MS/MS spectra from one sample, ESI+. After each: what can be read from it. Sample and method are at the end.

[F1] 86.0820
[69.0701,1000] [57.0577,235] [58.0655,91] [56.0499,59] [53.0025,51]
No annotation. The spectrum may be mixed. Observed at 1.8 min. Energy setting: 32.

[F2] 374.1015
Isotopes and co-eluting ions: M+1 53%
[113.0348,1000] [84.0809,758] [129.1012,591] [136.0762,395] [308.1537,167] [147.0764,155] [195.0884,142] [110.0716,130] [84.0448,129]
Fragments with one fitting formula: 147.0764 C5H11N2O3+, 136.0762 C8H10NO+, 113.0348 C4H5N2O2+, 110.0716 C5H8N3+, 84.0809 C5H10N+. Observed at 1.8 min. Energy setting: 32.

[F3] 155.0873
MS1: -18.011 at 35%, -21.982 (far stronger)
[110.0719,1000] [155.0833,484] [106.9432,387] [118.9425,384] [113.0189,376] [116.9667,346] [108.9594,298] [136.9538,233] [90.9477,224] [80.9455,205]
Unassigned. Observed at 1.8 min. Energy setting: 32.

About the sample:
Organism or sample type: Homo sapiens
MS platform: Thermo Q Exactive HF-X Orbitrap
Study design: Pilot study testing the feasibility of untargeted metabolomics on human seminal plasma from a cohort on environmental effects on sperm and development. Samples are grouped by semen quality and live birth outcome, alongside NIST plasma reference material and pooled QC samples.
Birth outcome: Live birth
Material: seminal plasma
Clinical group: low semen quality
Sample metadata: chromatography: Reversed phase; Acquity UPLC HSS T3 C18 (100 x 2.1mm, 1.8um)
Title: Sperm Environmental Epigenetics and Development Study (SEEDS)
